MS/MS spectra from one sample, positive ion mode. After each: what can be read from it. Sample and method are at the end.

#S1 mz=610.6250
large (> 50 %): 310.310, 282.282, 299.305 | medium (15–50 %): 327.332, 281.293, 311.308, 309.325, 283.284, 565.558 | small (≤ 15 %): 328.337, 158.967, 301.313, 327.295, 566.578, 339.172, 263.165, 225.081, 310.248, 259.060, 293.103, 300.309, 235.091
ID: Candidate ion formulas, none certain: C38H80N3O2+ (score 0.11, explains 67%). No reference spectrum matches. Retention 691 s.

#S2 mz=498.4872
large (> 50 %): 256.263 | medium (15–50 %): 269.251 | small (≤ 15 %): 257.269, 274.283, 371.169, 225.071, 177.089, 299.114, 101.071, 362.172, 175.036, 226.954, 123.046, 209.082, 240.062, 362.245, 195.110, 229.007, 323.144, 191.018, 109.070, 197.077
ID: Ion formula probably C31H64NO3+. Retention 701 s.
Assigned peaks: 256.263 C16H34NO+

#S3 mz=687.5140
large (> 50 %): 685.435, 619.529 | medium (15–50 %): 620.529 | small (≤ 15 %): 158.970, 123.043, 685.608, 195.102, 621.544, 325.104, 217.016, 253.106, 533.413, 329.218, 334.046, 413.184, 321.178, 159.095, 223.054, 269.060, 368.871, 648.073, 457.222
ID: Reads as inorganic or metal-containing ion. This scan alone may not settle the call. Retention 717 s.

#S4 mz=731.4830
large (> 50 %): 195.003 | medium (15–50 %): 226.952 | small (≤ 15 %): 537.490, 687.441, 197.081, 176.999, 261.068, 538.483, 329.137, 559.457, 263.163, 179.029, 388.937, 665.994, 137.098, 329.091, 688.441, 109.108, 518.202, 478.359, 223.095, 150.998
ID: Ion formula probably C37H73NaO10P+. Retention 723 s.
Assigned peaks: 559.457 C32H63O7+; 223.095 C10H16NaO4+; 197.081 C10H13O4+; 195.003 C3H9NaO6P+

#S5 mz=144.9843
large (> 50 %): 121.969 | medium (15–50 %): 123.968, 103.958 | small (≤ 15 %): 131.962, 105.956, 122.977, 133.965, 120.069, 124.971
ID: Reads as inorganic or metal-containing ion. Retention 732 s.

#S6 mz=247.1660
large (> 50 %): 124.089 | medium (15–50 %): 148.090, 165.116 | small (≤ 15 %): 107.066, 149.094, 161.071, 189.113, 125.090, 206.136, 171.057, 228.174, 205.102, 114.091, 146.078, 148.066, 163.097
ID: Ion formula probably C12H19N6+. This scan alone may not settle the call. Much of the strong signal is not assigned to this ion. Retention 734 s.

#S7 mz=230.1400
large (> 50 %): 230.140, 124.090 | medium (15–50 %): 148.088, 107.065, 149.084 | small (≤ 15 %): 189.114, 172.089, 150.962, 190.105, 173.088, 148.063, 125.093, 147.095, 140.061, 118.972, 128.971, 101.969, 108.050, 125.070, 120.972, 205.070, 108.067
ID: Composition C12H16N5+; not identified further. This scan alone may not settle the call. Retention 740 s.

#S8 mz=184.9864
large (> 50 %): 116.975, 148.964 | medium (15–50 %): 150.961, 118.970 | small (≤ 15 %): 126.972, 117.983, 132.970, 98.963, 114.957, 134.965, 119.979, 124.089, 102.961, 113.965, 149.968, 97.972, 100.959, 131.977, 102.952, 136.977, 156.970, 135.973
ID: Reads as inorganic or metal-containing ion. Retention 745 s.

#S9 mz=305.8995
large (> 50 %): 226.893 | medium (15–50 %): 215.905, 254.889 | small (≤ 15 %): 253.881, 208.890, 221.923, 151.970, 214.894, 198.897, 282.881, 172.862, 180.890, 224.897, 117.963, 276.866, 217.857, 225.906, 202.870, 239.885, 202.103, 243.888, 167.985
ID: Reads as inorganic or metal-containing ion. This scan alone may not settle the call. Retention 762 s.

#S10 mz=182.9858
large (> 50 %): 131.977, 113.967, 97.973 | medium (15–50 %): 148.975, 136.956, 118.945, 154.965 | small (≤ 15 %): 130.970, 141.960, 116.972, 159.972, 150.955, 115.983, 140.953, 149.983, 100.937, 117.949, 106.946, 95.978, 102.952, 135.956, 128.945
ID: Reads as inorganic or metal-containing ion. Retention 763 s.

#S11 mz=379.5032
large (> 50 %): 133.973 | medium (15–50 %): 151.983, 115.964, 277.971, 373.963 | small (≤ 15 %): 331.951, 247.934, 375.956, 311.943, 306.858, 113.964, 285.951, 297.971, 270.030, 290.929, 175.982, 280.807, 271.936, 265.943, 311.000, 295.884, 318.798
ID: Reads as inorganic or metal-containing ion. This scan alone may not settle the call. Retention 764 s.

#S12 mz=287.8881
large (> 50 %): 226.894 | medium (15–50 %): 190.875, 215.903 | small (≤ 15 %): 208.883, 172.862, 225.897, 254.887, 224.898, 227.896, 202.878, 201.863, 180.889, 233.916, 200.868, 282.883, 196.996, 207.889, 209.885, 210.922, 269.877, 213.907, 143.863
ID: Reads as inorganic or metal-containing ion. Retention 765 s.

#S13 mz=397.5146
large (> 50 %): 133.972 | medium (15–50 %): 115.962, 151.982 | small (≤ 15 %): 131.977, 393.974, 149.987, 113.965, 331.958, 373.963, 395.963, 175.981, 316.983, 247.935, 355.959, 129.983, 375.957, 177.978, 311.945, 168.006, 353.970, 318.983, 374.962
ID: Reads as inorganic or metal-containing ion. Retention 772 s.

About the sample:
Organism or sample type: Bacillus subtilis
MS platform: maXis
Strain: EA-CB0015
Genotype: morphotype ML
Project: Morphotypes of Bacillus subtilis EA-CB0015
Keywords: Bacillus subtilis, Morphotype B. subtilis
